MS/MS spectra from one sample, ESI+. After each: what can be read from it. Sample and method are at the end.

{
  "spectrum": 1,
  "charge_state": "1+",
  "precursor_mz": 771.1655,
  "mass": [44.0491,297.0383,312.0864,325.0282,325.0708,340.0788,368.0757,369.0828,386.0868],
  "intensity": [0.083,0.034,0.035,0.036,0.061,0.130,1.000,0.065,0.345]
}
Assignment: Tentative composition C38H31N2O16+. Observed at 3.0 min.
Peaks:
- 386.0868 C19H16NO8+
- 368.0757 C19H14NO7+
- 340.0788 C18H14NO6+
- 44.0491 C2H6N+

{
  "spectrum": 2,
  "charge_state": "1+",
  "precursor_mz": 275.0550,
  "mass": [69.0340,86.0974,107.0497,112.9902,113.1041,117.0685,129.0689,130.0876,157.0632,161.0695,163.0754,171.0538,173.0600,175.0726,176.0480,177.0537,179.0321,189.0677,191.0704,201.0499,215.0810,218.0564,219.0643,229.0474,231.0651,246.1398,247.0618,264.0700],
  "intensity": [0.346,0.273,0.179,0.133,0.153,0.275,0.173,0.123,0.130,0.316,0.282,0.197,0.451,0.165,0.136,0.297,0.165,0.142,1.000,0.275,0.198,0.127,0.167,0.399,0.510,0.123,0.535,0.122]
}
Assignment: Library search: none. No formula scored well. Mass differences fit CO2 to 231.0651. Small ions: 129.0689 C10H9+, 107.0497 C7H7O+, 69.0340 C4H5O+. Observed at 2.4 min.

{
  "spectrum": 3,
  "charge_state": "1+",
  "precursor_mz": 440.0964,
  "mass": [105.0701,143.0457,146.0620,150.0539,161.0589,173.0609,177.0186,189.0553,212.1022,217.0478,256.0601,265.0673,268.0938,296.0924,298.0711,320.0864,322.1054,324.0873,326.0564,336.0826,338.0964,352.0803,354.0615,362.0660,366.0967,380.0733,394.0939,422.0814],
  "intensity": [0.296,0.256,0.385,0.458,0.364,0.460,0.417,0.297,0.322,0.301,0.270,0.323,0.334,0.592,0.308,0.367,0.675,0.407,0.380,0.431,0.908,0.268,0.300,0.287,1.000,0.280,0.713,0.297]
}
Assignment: Tentative composition C22H18NO9+. Observed at 2.5 min.
Peaks:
- 380.0733 C20H14NO7+ (C2H4O2 lost)
- 366.0967 C20H16NO6+ (C2H2O3 lost)
- 362.0660 C20H12NO6+ (C2H6O3 lost)
- 354.0615 C18H12NO7+ (C4H6O2 lost)
- 352.0803 C19H14NO6+ (C3H4O3 lost)
- 324.0873 C18H14NO5+
- 322.1054 C19H16NO4+
- 298.0711 C16H12NO5+
- 296.0924 C17H14NO4+
- 256.0601 C14H10NO4+
- 217.0478 C12H9O4+
- 189.0553 C11H9O3+
- 177.0186 C9H5O4+
- 161.0589 C10H9O2+
- 150.0539 C8H8NO2+
- 105.0701 C8H9+

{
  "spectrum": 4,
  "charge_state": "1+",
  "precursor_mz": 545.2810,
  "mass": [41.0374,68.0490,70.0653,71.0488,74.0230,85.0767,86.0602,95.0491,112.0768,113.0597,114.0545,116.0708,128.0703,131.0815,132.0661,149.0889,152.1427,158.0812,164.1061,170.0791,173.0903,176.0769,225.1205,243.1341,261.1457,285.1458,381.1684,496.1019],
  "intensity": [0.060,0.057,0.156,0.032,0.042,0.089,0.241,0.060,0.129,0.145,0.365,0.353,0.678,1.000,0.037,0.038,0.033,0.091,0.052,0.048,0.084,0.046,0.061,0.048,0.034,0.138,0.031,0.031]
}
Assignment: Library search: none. No formula scored well. Small ions: 158.0812 C7H12NO3+, 116.0708 C5H10NO2+, 114.0545 C5H8NO2+, 86.0602 C4H8NO+, 85.0767 C4H9N2+, 70.0653 C4H8N+, 68.0490 C4H6N+, 41.0374 C3H5+. Often a marker: 70.0653 (proline immonium); isomers are possible. Observed at 2.5 min.

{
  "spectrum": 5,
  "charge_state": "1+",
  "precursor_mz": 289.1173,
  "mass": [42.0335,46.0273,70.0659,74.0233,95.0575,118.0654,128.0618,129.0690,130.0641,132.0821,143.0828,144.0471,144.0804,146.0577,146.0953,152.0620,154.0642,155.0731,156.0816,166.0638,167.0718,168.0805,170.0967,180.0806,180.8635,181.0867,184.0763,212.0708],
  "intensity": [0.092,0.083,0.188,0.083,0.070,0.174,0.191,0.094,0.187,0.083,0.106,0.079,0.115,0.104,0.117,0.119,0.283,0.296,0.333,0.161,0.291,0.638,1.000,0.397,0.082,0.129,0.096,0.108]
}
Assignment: [M+H]+ of C15H16N2O4; a weak lead is O=C(O)CCC1NC(C(=O)O)Cc2c1[nH]c1ccccc21 or something close to it. Class: Harmala alkaloids. Observed at 2.8 min.
Chance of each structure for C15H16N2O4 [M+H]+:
- O=C(O)CCC1NC(C(=O)O)Cc2c1[nH]c1ccccc21, p=0.37
- O=C(O)CCC1(C(=O)O)NCCc2c1[nH]c1ccccc21, p=0.07
- something else, p=0.56
Peaks:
- 212.0708 C13H10NO2+ (C2H7NO2 lost)
- 184.0763 C12H10NO+
- 180.0806 C13H10N+
- 170.0967 C12H12N+
- 168.0805 C12H10N+
- 167.0718 C12H9N+•
- 166.0638 C12H8N+
- 155.0731 C11H9N+•
- 154.0642 C11H8N+
- 152.0620 C12H8+•
- 146.0953 C10H12N+
- 144.0804 C10H10N+
- 130.0641 C9H8N+
- 129.0690 C10H9+
- 128.0618 C10H8+•
- 118.0654 C8H8N+
- 74.0233 C2H4NO2+
- 70.0659 C4H8N+
- 42.0335 C2H4N+

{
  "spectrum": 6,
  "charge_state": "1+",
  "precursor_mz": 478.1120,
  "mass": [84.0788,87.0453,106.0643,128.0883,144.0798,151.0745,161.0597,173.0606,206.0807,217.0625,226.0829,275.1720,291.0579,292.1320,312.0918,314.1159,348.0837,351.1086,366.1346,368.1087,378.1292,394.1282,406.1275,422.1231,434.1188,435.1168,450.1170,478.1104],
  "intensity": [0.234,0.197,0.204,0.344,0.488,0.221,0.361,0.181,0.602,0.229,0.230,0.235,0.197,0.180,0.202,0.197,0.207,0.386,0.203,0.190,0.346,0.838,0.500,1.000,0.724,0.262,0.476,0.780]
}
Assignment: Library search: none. No formula scored well. Mass differences fit CO to 450.1170. Small ions: 144.0798 C10H10N+, 106.0643 C7H8N+. Observed at 2.5 min.

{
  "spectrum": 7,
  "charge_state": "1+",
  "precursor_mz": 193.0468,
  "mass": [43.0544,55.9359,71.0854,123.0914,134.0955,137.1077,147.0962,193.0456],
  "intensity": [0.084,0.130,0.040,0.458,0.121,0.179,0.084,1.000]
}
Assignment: The ion is C8H10NaO4+. Another ion of the same compound would help confirm this. Observed at 2.5 min.

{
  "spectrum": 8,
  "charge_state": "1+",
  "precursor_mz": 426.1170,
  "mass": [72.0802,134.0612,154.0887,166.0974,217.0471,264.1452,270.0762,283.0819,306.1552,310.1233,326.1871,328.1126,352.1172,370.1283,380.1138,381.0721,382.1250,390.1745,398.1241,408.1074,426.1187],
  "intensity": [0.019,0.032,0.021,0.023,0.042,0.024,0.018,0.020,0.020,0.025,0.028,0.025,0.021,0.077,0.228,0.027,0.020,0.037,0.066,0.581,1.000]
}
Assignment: Tentative composition C22H20NO8+. This scan alone may not settle the call. Observed at 2.4 min.
Peaks:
- 426.1187 C22H20NO8+ precursor
- 408.1074 C22H18NO7+ (H2O lost)
- 398.1241 C21H20NO7+ (CO lost)
- 380.1138 C21H18NO6+ (CH2O2 lost)
- 370.1283 C20H20NO6+ (C2O2 lost)

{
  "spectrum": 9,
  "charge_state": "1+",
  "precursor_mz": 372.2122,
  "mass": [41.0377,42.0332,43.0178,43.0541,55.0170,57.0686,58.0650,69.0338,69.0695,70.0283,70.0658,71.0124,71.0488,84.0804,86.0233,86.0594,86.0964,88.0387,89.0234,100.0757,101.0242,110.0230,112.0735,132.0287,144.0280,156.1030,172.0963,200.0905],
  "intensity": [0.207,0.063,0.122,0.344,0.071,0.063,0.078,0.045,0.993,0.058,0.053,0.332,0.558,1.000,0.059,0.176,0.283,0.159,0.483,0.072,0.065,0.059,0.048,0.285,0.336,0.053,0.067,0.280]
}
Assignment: [M+H]+ of C17H29N3O6; a weak lead is CNC(=O)C(CC(C)C)NC(=O)C(CC(C)C)NC(=O)C1OC1C(=O)O or something close to it. Class: Carboxylic acids and derivatives. Observed at 2.2 min.
Chance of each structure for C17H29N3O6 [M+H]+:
- CNC(=O)C(CC(C)C)NC(=O)C(CC(C)C)NC(=O)C1OC1C(=O)O, p=0.18
- CC(C)CC(NC(=O)C1OC1C(=O)O)C(=O)NCCCN1CCOCC1 (in silico), p=0.06
- something else, p=0.76
Peaks:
- 200.0905 C9H14NO4+
- 172.0963 C8H14NO3+
- 144.0280 C5H6NO4+
- 132.0287 C4H6NO4+
- 110.0230 C5H4NO2+
- 101.0242 C4H5O3+
- 100.0757 C5H10NO+
- 89.0234 C3H5O3+
- 88.0387 C3H6NO2+
- 86.0964 C5H12N+
- 86.0594 C4H8NO+
- 86.0233 C3H4NO2+
- 84.0804 C5H10N+
- 71.0488 C4H7O+
- 71.0124 C3H3O2+
- 70.0658 C4H8N+
- 70.0283 C3H4NO+
- 69.0695 C5H9+
- 69.0338 C4H5O+
- 58.0650 C3H8N+
- 55.0170 C3H3O+
- 43.0541 C3H7+
- 43.0178 C2H3O+
- 42.0332 C2H4N+
- 41.0377 C3H5+

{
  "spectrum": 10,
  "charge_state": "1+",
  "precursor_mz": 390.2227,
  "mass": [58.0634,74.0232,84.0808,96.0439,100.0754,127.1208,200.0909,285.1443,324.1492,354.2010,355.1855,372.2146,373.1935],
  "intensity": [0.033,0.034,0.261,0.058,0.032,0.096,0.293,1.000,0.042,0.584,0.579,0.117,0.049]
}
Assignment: Ion C17H32N3O7+, likely [M+H]+ of C17H31N3O7; structure open. Observed at 2.2 min.
Peaks:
- 373.1935 C17H29N2O7+ (NH3 lost)
- 355.1855 C17H27N2O6+ (H2O + NH3 lost)
- 354.2010 C17H28N3O5+ (2 H2O lost)
- 285.1443 C13H21N2O5+
- 200.0909 C9H14NO4+
- 96.0439 C5H6NO+
- 84.0808 C5H10N+

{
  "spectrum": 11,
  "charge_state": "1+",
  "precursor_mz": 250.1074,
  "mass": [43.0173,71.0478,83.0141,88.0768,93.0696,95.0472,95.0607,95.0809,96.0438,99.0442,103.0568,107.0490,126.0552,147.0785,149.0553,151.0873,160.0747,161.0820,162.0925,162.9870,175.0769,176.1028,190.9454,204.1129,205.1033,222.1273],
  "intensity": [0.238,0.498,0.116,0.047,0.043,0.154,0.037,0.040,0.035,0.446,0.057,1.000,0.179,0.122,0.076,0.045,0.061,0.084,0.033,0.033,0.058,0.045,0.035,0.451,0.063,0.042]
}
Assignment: Tentative composition C13H16NO4+. Observed at 2.8 min.
Peaks:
- 160.0747 C10H10NO+ (C3H6O3 lost)
- 126.0552 C6H8NO2+
- 107.0490 C7H7O+
- 99.0442 C5H7O2+
- 93.0696 C7H9+
- 43.0173 C2H3O+

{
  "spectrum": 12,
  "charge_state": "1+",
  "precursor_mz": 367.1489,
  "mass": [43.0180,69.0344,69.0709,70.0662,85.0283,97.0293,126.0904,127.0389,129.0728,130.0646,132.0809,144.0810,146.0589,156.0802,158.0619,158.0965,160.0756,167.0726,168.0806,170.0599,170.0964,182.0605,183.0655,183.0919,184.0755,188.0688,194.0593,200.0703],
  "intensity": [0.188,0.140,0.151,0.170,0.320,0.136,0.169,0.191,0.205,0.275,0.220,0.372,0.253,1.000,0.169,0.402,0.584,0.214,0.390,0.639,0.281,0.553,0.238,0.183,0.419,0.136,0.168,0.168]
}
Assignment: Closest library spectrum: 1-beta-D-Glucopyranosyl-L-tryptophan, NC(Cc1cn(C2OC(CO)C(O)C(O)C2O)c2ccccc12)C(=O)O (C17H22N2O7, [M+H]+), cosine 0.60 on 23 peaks; too weak to name it. Tentative formulas, best first: C17H23N2O7+ 0.35. Small ions: 170.0964 C12H12N+, 158.0965 C11H12N+, 156.0802 C11H10N+, 144.0810 C10H10N+, 132.0809 C9H10N+, 130.0646 C9H8N+, 85.0283 C4H5O2+, 69.0344 C4H5O+, 43.0180 C2H3O+. Often a marker: 130.0646 (indole methylene); isomers are possible. Observed at 2.2 min.

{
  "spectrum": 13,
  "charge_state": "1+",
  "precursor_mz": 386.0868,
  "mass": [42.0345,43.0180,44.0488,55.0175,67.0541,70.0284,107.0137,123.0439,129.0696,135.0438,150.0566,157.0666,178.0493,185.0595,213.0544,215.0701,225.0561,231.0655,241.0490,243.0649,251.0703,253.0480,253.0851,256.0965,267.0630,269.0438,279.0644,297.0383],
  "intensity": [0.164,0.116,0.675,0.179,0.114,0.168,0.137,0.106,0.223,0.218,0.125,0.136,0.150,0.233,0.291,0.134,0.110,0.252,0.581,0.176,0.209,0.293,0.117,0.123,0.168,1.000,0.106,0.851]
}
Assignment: Reads as metal adduct ion. Observed at 2.9 min.

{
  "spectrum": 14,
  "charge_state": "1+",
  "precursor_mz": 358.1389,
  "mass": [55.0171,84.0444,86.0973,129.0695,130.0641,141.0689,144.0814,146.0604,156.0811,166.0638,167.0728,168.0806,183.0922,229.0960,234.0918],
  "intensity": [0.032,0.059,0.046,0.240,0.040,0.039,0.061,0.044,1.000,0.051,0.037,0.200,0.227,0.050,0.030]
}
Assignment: Tentative composition C18H20N3O5+. Observed at 2.8 min.
Peaks:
- 229.0960 C13H13N2O2+
- 183.0922 C12H11N2+
- 168.0806 C12H10N+
- 166.0638 C12H8N+
- 156.0811 C11H10N+
- 146.0604 C9H8NO+
- 144.0814 C10H10N+
- 130.0641 C9H8N+
- 129.0695 C10H9+
- 86.0973 C5H12N+
- 84.0444 C4H6NO+

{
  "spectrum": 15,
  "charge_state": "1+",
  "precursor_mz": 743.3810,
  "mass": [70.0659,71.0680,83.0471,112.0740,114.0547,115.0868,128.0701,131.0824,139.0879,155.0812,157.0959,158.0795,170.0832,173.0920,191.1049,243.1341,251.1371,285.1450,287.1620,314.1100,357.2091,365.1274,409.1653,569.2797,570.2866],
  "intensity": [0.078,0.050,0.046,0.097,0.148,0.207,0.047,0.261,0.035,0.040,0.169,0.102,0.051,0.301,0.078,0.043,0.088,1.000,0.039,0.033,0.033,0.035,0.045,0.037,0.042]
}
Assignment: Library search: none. No formula scored well. Small ions: 115.0868 C5H11N2O+, 114.0547 C5H8NO2+, 70.0659 C4H8N+. Observed at 2.7 min.

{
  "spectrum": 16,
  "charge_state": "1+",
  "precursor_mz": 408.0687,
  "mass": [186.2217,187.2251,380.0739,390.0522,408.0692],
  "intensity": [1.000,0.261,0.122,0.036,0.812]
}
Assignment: Tentative composition C19H15NNaO8+. Another ion of the same compound would help confirm this. Some main peaks are unassigned, so the spectrum may be mixed. Observed at 2.9 min.

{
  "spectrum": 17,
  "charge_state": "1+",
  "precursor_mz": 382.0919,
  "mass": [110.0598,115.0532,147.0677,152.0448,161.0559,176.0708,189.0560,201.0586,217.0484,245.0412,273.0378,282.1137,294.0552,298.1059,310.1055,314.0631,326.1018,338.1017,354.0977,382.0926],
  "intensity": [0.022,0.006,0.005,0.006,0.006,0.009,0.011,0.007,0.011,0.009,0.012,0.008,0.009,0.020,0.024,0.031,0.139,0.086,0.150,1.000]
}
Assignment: Tentative composition C20H16NO7+. Observed at 2.7 min.
Peaks:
- 382.0926 C20H16NO7+ precursor
- 354.0977 C19H16NO6+ (CO lost)
- 338.1017 C19H16NO5+ (CO2 lost)
- 326.1018 C18H16NO5+ (C2O2 lost)
- 314.0631 C16H12NO6+ (C4H4O lost)
- 310.1055 C18H16NO4+ (C2O3 lost)
- 298.1059 C17H16NO4+ (C3O3 lost)
- 273.0378 C14H9O6+
- 217.0484 C12H9O4+
- 176.0708 C10H10NO2+
- 110.0598 C6H8NO+

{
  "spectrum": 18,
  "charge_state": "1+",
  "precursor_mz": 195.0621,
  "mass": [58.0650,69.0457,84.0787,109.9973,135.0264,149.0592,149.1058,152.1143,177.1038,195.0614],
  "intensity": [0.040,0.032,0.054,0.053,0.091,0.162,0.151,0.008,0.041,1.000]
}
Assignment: The ion is C8H12NaO4+. Another ion of the same compound would help confirm this. Observed at 2.8 min.

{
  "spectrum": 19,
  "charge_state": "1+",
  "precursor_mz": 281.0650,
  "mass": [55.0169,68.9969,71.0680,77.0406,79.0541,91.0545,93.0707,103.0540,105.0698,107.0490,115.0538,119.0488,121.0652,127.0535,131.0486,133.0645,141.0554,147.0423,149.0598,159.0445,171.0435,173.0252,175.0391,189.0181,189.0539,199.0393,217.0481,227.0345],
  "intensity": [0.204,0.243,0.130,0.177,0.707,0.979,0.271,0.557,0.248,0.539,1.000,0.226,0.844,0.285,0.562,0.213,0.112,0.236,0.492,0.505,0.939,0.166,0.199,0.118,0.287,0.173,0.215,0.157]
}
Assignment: Ion C13H13O7+, likely [M+H]+ of C13H12O7; structure open. Observed at 2.4 min.
Peaks:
- 227.0345 C13H7O4+ (3 H2O lost)
- 217.0481 C12H9O4+ (CH2O2 + H2O lost)
- 199.0393 C12H7O3+ (CH6O4 lost)
- 189.0539 C11H9O3+ (C2H4O4 lost)
- 175.0391 C10H7O3+
- 171.0435 C11H7O2+
- 159.0445 C10H7O2+
- 149.0598 C9H9O2+
- 133.0645 C9H9O+
- 131.0486 C9H7O+
- 127.0535 C10H7+
- 121.0652 C8H9O+
- 119.0488 C8H7O+
- 115.0538 C9H7+
- 107.0490 C7H7O+
- 105.0698 C8H9+
- 103.0540 C8H7+
- 91.0545 C7H7+
- 79.0541 C6H7+
- 68.9969 C3HO2+
- 55.0169 C3H3O+

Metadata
Organism or sample type: Penicillium atrosanguineum
Mass spectrometer: 6545 Q-TOF LC/MS
Preparation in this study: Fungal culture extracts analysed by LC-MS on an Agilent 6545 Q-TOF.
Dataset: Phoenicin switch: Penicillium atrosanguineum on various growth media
